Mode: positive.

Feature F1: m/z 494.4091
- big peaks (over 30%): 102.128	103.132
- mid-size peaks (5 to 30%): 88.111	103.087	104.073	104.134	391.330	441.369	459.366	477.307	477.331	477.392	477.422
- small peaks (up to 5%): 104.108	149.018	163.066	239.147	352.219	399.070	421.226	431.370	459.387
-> Fragments with one fitting formula: 103.087 C4H11N2O+, 102.128 C6H16N+, 88.111 C5H14N+. No confident formula. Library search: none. Elutes at 208 s.

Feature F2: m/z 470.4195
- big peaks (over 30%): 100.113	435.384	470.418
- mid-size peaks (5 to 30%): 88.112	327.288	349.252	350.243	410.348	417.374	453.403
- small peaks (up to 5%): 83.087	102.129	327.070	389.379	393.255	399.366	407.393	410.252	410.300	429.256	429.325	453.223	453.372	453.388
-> The ion is C28H56NO4+. Class: Fatty Acyls. This scan alone may not settle the call. Elutes at 201 s.
Peak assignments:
327.288 = C20H39O3+ loss of C8H17NO
417.374 = C28H49O2+ loss of 2 H2O + NH3
435.384 = C28H51O3+ loss of H2O + NH3
470.418 = C28H56NO4+ precursor

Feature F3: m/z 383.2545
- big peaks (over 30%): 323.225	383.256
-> The ion is C20H40KO4+. This ion alone may not settle the call. Some main peaks are unassigned, so the spectrum may be mixed. Elutes at 188 s.

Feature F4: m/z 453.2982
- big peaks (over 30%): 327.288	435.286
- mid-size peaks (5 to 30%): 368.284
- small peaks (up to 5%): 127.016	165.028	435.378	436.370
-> Likely formula C22H45O7P ([M+H]+, ion C22H46O7P+). Elutes at 191 s.
Peak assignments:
127.016 = C2H8O4P+
327.288 = C20H39O3+ loss of C2H7O4P
435.286 = C22H44O6P+ loss of H2O
Structure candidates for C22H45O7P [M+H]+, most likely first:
CCCCCCCCCCCCCCCCC(=O)OCC(O)COP(=O)(OC)OC (in silico), p=0.15
something else, p=0.85

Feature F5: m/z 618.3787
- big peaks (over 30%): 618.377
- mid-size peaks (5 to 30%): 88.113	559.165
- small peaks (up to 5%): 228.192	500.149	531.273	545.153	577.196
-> Fragments with one fitting formula: 88.113 C5H14N+. Candidate ion formulas, none certain: C38H52NO6+ (score 0.15, explains 55%). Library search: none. Elutes at 209 s.

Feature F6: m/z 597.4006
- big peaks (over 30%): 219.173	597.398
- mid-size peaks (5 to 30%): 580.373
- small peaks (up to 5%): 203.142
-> Neutral losses: NH3 to 580.373. Candidate ion formulas, none certain: C34H53N4O5+ (score 0.26, explains 100%). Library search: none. Elutes at 189 s.

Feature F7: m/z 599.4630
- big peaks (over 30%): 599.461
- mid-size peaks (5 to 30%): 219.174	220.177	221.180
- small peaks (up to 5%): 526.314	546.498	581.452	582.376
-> Ion formula probably C36H64NaO5+. This ion alone may not settle the call. Elutes at 189 s.

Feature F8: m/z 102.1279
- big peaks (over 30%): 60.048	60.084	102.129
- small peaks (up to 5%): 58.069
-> Ion formula probably C6H16N+. Elutes at 200 s.

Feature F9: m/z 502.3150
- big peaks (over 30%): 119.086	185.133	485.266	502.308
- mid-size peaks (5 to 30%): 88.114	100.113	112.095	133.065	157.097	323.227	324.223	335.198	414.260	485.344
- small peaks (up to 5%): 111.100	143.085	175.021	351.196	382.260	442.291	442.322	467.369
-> Fragments with one fitting formula: 143.085 C11H11+, 119.086 C9H11+, 100.113 C6H14N+. No confident formula. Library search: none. Elutes at 207 s.

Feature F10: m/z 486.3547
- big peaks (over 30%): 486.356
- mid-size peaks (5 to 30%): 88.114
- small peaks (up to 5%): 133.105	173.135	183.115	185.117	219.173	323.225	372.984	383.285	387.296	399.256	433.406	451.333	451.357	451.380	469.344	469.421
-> Ion formula probably C28H49NNaO4+. This ion alone may not settle the call. Elutes at 208 s.

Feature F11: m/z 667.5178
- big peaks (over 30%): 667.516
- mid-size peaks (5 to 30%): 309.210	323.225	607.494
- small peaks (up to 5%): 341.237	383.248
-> Candidate ion formulas, none certain: C38H72N2O5P+ (score 0.13, explains 96%). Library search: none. Elutes at 189 s.

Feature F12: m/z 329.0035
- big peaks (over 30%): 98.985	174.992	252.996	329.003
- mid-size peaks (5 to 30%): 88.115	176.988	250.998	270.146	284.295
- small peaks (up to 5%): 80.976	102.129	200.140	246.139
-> No confident formula. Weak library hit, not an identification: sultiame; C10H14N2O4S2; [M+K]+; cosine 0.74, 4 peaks. Elutes at 203 s.

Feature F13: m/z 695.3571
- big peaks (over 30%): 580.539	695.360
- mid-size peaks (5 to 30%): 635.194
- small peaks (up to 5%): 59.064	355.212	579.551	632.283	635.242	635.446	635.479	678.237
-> Ion formula probably C35H57N2O8P2+. This ion alone may not settle the call. Elutes at 205 s.

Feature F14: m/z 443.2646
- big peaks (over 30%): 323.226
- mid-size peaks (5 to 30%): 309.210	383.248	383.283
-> Candidate ion formulas, none certain: C24H35N4O4+ (score 0.20, explains 93%). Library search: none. Elutes at 190 s.

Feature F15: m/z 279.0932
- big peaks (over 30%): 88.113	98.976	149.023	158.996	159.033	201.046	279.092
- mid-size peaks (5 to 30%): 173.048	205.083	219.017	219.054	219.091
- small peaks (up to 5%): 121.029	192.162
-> The ion is C18H16OP+. Some main peaks are unassigned, so the spectrum may be mixed. Elutes at 200 s.

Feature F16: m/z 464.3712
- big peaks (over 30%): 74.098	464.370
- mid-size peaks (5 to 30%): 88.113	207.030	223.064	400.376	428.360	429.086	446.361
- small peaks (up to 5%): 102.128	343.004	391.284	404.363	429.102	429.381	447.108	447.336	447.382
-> Ion formula probably C28H50NO4+. Elutes at 204 s.
Peak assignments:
74.098 = C4H12N+
88.113 = C5H14N+
446.361 = C28H48NO3+ loss of H2O
464.370 = C28H50NO4+ precursor

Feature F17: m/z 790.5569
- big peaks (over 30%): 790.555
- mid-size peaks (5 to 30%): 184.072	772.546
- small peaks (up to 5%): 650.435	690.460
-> Ion formula probably C42H81NO10P+. Class: Glycerophospholipids. Elutes at 210 s.
Peak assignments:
184.072 = C5H15NO4P+
650.435 = C33H65NO9P+ loss of C9H16O
772.546 = C42H79NO9P+ loss of H2O
790.555 = C42H81NO10P+ precursor

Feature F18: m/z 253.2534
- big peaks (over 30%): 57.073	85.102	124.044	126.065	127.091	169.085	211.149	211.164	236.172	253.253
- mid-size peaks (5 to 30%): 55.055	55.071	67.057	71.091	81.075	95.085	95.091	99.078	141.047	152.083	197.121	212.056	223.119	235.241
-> Ion formula probably C17H33O+. The call may need more than this one scan. Elutes at 190 s.

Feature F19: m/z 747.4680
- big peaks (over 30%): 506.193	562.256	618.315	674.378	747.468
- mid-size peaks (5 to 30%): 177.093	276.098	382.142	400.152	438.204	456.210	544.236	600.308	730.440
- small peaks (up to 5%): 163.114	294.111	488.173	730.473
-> Neutral losses: NH3 to 730.440. Candidate ion formulas, none certain: C43H63N4O7+ (score 0.23, explains 84%). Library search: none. Elutes at 207 s.

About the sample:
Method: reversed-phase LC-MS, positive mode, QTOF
Run type: pooled QC
Title: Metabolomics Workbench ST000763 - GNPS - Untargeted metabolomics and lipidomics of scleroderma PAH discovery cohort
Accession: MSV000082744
